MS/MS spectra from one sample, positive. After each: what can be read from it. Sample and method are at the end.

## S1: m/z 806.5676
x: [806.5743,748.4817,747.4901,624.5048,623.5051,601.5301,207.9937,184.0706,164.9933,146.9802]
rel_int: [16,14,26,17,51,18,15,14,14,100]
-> Tentative composition C44H82NNaO8P+. Likely class: Glycerophospholipids. (p = 0.74). tR 396 s.
Assigned peaks: 164.9933 = C2H7NaO5P+; 806.5743 = precursor

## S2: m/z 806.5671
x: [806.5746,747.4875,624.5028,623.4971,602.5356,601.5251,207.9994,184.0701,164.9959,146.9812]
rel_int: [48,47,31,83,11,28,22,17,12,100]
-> Tentative composition C44H82NNaO8P+. Likely class: Glycerophospholipids. (p = 0.74). tR 399 s.
Assigned peaks: 146.9812 = C2H5NaO4P+; 207.9994 = C3H8NNaO6P+; 601.5251 = C42H67NO+•; 806.5746 = precursor

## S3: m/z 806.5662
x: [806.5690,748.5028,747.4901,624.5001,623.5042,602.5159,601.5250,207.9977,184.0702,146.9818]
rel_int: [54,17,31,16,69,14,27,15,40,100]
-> Tentative composition C44H82NNaO8P+. Likely class: Glycerophospholipids. (p = 0.74). tR 401 s.
Assigned peaks: 146.9818 = C2H5NaO4P+; 207.9977 = C3H8NNaO6P+; 601.5250 = C42H67NO+•; 748.5028 = C41H74NaO8P+•; 806.5690 = precursor

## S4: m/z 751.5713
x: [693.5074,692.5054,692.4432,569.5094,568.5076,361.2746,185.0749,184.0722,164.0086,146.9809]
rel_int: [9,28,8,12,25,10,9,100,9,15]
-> Tentative composition C43H80N2O6P+. This scan alone may not settle the call. tR 403 s.

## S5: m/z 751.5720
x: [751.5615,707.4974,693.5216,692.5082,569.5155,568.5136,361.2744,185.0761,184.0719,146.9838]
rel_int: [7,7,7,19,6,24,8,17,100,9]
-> Tentative composition C43H80N2O6P+. tR 414 s.

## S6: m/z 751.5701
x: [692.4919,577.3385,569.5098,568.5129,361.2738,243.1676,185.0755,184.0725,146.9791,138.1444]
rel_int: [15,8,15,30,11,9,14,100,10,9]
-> Tentative composition C43H80N2O6P+. This scan alone may not settle the call. tR 417 s.

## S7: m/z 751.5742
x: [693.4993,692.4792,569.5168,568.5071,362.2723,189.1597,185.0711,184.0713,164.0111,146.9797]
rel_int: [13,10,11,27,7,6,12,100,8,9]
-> Ion C43H80N2O6P+, likely [M+H]+ of C43H79N2O6P; structure open. tR 420 s.

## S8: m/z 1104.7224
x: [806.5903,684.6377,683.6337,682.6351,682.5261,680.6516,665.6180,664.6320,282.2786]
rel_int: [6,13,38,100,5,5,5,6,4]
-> Tentatively MIPC-D (C24), CCCCCCCCCCCCCCCCCCCCCC(O)C(O)C(=O)NC(COP(=O)(O)OC1C(O)C(O)C(O)C(O)C1OC1OC(CO)C(O)C(O)C1O)C(O)C(O)CCCCCCCCCCCCCC or a related isomer (C54H106NO19P, [M+H]+). (p = 0.52). tR 432 s.
Assigned peaks: 282.2786 = C18H36NO+; 682.5261 = C39H72NO8+; 682.6351 = C42H84NO5+; 806.5903 = C43H85NO10P+
Structure candidates for C54H106NO19P [M+H]+, most likely first: MIPC-D (C24), CCCCCCCCCCCCCCCCCCCCCC(O)C(O)C(=O)NC(COP(=O)(O)OC1C(O)C(O)C(O)C(O)C1OC1OC(CO)C(O)C(O)C1O)C(O)C(O)CCCCCCCCCCCCCC, p=0.10; none of these, p=0.90

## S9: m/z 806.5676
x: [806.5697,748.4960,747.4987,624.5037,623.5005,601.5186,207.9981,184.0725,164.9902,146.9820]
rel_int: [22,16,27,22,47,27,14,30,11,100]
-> Tentative composition C44H82NNaO8P+. Likely class: Glycerophospholipids. (p = 0.74). tR 434 s.
Assigned peaks: 146.9820 = C2H5NaO4P+; 184.0725 = C9H12O4+•; 207.9981 = C3H8NNaO6P+; 747.4987 = C41H73NaO8P+ loss of C3H9N; 806.5697 = precursor

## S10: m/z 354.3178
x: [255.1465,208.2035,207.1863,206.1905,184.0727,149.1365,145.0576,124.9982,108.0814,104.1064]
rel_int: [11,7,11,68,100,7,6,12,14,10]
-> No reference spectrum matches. No confident formula. Low-mass fragments fit 108.0814 C7H10N+, 104.1064 C5H14NO+. tR 435 s.

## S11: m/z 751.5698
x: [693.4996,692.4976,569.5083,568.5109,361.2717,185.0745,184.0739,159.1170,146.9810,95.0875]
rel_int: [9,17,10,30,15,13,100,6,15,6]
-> Tentative composition C41H81N2NaO6P+. (p = 0.57). tR 452 s.
Assigned peaks: 159.1170 = C12H15+; 568.5109 = C38H66NO2+; 692.4976 = C38H72NNaO6P+ loss of C3H9N

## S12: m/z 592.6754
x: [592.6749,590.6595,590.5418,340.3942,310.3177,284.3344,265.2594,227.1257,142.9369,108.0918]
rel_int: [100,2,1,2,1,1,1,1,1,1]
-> Tentative composition C41H86N+. tR 455 s.

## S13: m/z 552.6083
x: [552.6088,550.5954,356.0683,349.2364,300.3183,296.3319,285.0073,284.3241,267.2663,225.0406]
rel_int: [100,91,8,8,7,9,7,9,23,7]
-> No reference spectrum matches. Candidate ion formulas, none certain: C37H78NO+ 0.47. tR 461 s.

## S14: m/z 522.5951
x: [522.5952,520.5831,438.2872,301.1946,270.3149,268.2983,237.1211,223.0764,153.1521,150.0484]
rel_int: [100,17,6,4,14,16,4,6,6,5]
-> Tentative composition C36H76N+. tR 470 s.

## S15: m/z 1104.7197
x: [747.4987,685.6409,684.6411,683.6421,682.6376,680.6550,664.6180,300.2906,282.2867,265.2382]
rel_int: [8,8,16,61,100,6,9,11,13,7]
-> Tentatively MIPC-D (C24), CCCCCCCCCCCCCCCCCCCCCC(O)C(O)C(=O)NC(COP(=O)(O)OC1C(O)C(O)C(O)C(O)C1OC1OC(CO)C(O)C(O)C1O)C(O)C(O)CCCCCCCCCCCCCC or a related isomer (C54H106NO19P, [M+H]+). (p = 0.52). tR 471 s.
Assigned peaks: 300.2906 = C18H38NO2+; 680.6550 = C43H86NO4+; 682.6376 = C42H84NO5+
Structure candidates for C54H106NO19P [M+H]+, most likely first: MIPC-D (C24), CCCCCCCCCCCCCCCCCCCCCC(O)C(O)C(=O)NC(COP(=O)(O)OC1C(O)C(O)C(O)C(O)C1OC1OC(CO)C(O)C(O)C1O)C(O)C(O)CCCCCCCCCCCCCC, p=0.10; none of these, p=0.90

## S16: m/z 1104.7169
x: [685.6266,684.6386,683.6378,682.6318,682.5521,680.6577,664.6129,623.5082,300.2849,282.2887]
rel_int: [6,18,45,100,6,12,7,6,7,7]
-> Tentatively MIPC-D (C24), CCCCCCCCCCCCCCCCCCCCCC(O)C(O)C(=O)NC(COP(=O)(O)OC1C(O)C(O)C(O)C(O)C1OC1OC(CO)C(O)C(O)C1O)C(O)C(O)CCCCCCCCCCCCCC or a related isomer (C54H106NO19P, [M+H]+). (p = 0.52). tR 472 s.
Assigned peaks: 623.5082 = C34H71O9+; 680.6577 = C43H86NO4+; 682.6318 = C42H84NO5+; 685.6266 = C42H86O4P+
Structure candidates for C54H106NO19P [M+H]+, most likely first: MIPC-D (C24), CCCCCCCCCCCCCCCCCCCCCC(O)C(O)C(=O)NC(COP(=O)(O)OC1C(O)C(O)C(O)C(O)C1OC1OC(CO)C(O)C(O)C1O)C(O)C(O)CCCCCCCCCCCCCC, p=0.10; none of these, p=0.90

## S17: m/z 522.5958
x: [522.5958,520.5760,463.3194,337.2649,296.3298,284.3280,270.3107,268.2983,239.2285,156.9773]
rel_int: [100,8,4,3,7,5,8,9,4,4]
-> Tentative composition C36H76N+. tR 476 s.

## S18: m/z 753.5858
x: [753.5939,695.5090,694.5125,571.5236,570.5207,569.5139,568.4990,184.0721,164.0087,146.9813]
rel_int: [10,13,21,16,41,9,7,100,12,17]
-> Tentative composition C41H83N2NaO6P+. (p = 0.81). tR 482 s.
Assigned peaks: 164.0087 = C2H8NNaO4P+; 570.5207 = C36H69NNaO2+; 694.5125 = C38H74NNaO6P+ loss of C3H9N; 695.5090 = C37H73N2NaO6P+ loss of C4H10; 753.5939 = precursor

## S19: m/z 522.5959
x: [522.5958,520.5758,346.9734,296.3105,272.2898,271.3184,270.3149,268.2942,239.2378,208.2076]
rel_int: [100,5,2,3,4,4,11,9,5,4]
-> Ion formula C36H76N+; adduct and structure open. tR 484 s.

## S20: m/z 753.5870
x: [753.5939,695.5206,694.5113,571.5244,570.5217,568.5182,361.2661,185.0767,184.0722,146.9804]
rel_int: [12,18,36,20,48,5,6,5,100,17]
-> Tentative composition C41H83N2NaO6P+. tR 486 s.

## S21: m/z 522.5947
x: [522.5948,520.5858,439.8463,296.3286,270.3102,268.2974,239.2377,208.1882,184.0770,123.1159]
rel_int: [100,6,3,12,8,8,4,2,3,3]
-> Tentative composition C36H76N+. This scan alone may not settle the call. tR 487 s.

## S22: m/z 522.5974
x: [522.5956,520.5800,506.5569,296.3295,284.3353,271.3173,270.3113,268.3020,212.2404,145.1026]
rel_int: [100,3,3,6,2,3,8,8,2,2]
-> Tentative composition C36H76N+. tR 488 s.

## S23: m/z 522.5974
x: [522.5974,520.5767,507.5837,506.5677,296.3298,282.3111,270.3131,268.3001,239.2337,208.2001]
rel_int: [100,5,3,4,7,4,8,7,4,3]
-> Tentative composition C36H76N+. tR 490 s.

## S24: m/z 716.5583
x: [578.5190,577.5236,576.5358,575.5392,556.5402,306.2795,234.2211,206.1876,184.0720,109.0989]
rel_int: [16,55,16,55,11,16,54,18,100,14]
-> Tentative composition C40H79NO7P+. (p = 0.78). tR 495 s.
Assigned peaks: 234.2211 = C16H28N+; 306.2795 = C20H36NO+; 575.5392 = C38H71O3+; 576.5358 = C37H70NO3+

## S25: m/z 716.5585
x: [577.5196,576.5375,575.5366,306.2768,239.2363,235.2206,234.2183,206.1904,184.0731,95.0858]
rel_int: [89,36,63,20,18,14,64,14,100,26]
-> Tentative composition C40H79NO7P+. (p = 0.78). tR 496 s.
Assigned peaks: 95.0858 = C7H11+; 184.0731 = C5H15NO4P+; 206.1904 = C14H24N+; 239.2363 = C16H31O+; 576.5375 = C37H70NO3+; 577.5196 = C37H69O4+

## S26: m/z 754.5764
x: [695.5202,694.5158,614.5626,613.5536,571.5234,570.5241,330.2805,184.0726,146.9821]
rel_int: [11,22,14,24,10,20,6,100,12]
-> Tentative composition C43H81NO7P+. Likely class: Glycerophospholipids. (p = 0.70). tR 500 s.
Assigned peaks: 184.0726 = C5H15NO4P+; 330.2805 = C22H36NO+; 570.5241 = C38H68NO2+; 613.5536 = C41H73O3+; 614.5626 = C37H77NO3P+; 694.5158 = C40H73NO6P+ loss of C3H8O

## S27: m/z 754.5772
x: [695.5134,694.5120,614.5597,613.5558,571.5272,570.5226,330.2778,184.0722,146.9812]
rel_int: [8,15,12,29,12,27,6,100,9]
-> Tentative composition C43H81NO7P+. tR 502 s.

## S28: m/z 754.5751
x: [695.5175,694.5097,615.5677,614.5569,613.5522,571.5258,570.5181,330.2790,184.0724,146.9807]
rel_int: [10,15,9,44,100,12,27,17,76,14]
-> Tentative composition C43H81NO7P+. (p = 0.70). tR 511 s.
Assigned peaks: 184.0724 = C9H12O4+•; 330.2790 = C22H36NO+; 571.5258 = C42H67+

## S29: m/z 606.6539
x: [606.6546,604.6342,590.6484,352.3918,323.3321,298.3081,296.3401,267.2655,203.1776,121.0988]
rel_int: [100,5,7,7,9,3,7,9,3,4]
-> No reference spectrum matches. No confident formula. tR 517 s.

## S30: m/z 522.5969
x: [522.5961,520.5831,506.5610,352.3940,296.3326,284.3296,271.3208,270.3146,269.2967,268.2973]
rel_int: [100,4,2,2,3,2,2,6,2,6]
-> Ion formula C36H76N+; adduct and structure open. tR 521 s.

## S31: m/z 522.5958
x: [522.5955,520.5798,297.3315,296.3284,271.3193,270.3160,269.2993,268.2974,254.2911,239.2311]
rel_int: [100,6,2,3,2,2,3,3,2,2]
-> Ion formula C36H76N+; adduct and structure open. tR 522 s.

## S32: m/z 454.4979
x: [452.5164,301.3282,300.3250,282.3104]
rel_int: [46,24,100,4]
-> Tentative composition C30H64NO+. (p = 0.81). tR 522 s.
Assigned peaks: 300.3250 = C19H42NO+

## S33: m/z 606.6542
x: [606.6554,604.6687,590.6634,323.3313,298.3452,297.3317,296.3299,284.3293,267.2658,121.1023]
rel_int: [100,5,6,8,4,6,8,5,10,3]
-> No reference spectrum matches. No confident formula. Low-mass fragments fit 121.1023 C9H13+. tR 527 s.

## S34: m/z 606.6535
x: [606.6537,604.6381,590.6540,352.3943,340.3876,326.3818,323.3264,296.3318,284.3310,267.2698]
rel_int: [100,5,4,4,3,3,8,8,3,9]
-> Tentative composition C41H84NO+. tR 528 s.

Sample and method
MS platform: maXis
Study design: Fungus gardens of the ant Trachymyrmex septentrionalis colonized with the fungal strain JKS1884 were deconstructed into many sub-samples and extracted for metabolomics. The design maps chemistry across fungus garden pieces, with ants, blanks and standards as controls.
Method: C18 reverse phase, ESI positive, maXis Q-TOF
Run type: blank
Study: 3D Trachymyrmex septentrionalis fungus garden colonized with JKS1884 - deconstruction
